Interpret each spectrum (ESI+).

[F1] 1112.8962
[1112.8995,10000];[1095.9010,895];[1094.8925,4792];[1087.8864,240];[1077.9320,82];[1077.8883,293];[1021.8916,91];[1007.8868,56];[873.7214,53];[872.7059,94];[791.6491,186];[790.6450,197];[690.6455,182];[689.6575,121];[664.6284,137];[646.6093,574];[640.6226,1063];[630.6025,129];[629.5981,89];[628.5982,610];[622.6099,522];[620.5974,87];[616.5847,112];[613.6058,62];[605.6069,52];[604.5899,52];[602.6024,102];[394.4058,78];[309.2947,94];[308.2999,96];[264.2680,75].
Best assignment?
Best ion formula, uncertain: C66H123NNaO10+. Another ion of the same compound would help confirm this. Retention 580 s.
Annotated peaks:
- 622.6099: C40H80NO3+
- 628.5982: C40H79NNaO2+
- 640.6226: C40H82NO4+
- 1094.8925: C66H121NNaO9+ loss of H2O
- 1095.9010: C66H122NNaO9+•
- 1112.8995: C66H123NNaO10+ (precursor)

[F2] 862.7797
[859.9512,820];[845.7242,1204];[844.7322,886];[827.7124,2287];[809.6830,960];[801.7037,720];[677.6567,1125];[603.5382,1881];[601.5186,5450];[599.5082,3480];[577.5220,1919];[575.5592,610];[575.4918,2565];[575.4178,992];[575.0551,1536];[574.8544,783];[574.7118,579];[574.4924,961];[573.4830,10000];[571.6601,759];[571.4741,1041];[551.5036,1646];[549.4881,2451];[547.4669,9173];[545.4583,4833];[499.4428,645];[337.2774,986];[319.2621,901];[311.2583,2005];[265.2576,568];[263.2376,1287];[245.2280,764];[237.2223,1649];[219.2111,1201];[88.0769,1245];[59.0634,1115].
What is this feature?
Best ion formula, uncertain: C54H104NO6+. Retention 599 s.

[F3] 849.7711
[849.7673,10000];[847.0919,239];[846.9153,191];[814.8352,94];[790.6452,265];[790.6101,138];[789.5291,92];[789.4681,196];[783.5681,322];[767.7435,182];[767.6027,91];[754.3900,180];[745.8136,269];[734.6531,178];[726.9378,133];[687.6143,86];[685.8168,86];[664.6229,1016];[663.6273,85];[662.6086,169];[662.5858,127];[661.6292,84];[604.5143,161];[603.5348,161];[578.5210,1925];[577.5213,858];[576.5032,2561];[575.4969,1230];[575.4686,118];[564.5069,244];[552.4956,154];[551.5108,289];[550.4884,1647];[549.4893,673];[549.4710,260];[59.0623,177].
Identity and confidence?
Best ion formula, uncertain: C53H102NO6+. The selected precursor is its M+1 isotope peak. Retention 937 s.

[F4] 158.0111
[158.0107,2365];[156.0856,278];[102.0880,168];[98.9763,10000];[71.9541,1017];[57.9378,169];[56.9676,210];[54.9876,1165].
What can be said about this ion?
Likely inorganic or metal-containing ion. Retention 672 s.

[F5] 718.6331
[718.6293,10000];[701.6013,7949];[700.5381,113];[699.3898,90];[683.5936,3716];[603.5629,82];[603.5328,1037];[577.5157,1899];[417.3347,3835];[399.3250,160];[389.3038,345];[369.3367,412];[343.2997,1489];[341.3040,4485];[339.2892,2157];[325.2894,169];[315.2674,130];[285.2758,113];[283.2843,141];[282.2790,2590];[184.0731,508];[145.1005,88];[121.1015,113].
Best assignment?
Ion formula C45H84NO5+; adduct and structure open. Class: Glycerolipids. Retention 533 s.
Annotated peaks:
- 282.2790: C18H36NO+
- 339.2892: C21H39O3+
- 341.3040: C21H41O3+
- 343.2997: C24H39O+
- 369.3367: C23H45O3+
- 389.3038: C25H41O3+
- 417.3347: C27H45O3+
- 577.5157: C37H69O4+
- 603.5328: C39H71O4+
- 683.5936: C45H79O4+ loss of H2O + NH3
- 718.6293: C45H84NO5+ (precursor)

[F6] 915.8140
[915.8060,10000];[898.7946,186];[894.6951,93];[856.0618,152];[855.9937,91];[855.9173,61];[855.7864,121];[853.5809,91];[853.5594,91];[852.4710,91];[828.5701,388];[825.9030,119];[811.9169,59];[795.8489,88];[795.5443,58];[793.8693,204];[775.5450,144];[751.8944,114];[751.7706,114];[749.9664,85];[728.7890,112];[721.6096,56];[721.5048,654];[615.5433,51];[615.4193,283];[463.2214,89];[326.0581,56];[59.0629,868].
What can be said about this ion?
Best ion formula, uncertain: C57H107N2O6+. Another ion of the same compound would help confirm this. Retention 1028 s.

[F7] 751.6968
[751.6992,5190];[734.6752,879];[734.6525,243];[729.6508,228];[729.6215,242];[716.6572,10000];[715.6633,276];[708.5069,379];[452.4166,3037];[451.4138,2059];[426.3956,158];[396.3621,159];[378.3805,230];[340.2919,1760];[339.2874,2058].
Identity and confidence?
Best ion formula, uncertain: C47H92NO5+. The selected precursor is its M+1 isotope peak. Retention 583 s.

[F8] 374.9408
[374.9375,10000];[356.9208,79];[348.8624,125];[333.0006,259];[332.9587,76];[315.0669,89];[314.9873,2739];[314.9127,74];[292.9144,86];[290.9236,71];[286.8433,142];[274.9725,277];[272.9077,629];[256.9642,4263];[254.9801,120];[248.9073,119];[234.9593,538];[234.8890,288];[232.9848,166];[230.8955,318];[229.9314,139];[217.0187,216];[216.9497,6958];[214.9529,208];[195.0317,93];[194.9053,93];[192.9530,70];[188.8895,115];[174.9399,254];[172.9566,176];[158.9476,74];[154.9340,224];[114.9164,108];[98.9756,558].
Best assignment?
Likely inorganic or metal-containing ion. Retention 1096 s.

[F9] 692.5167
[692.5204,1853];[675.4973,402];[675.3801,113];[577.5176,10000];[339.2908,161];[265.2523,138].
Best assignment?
Formula candidates: C37H75NO8P+ (score 0.11, explains 93%). Retention 1071 s.

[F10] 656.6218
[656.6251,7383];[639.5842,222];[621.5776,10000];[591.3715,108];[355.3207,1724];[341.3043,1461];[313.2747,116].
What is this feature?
Formula candidates: C40H82NO5+ (score 0.39, explains 95%). Retention 545 s.

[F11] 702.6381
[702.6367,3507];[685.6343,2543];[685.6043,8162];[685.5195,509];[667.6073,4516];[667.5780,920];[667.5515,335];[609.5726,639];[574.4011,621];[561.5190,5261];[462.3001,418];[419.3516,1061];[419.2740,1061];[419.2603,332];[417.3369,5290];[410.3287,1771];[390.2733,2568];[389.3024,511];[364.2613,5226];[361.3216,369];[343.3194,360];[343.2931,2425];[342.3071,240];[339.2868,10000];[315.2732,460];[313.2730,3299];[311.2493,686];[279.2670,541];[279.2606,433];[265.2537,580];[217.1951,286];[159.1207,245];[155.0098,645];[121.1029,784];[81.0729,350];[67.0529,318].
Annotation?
Best ion formula, uncertain: C45H84NO4+. Retention 535 s.

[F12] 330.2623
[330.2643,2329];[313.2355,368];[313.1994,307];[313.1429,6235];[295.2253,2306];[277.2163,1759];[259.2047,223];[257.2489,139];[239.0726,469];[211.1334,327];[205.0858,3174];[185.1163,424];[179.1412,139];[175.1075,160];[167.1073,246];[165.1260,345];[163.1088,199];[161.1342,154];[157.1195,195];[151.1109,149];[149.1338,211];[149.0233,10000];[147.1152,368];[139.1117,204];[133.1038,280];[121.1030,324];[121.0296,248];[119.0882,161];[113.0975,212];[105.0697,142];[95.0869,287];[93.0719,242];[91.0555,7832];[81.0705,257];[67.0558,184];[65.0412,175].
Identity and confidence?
Ion formula C18H36NO4+; adduct and structure open. Retention 1168 s.

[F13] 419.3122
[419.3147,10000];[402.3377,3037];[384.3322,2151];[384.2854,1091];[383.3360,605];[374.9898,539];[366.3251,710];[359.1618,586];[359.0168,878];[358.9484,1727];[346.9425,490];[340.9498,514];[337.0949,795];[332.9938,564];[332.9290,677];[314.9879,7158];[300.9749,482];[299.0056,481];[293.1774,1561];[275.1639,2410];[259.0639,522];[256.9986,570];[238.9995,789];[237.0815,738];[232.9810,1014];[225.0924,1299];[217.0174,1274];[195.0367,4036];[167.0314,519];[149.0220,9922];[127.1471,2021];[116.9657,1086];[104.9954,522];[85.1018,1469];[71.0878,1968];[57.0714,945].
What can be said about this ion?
Best ion formula, uncertain: C26H43O4+. This spectrum alone may not be enough to confirm it. Retention 833 s.

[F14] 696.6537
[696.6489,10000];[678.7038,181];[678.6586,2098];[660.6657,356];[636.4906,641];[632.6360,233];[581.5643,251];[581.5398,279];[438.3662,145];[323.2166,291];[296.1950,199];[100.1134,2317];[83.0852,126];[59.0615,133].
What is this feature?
Best ion formula, uncertain: C43H86NO5+. This scan alone may not settle the call. Retention 512 s.

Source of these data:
Species: Mus musculus
Strain: BL6 (C57BL/6J)
Genotype: wild type
Treatment: control diet
Material: sciatic nerve
Time: 36 weeks of age
Method: QTOF positive mode
Dataset: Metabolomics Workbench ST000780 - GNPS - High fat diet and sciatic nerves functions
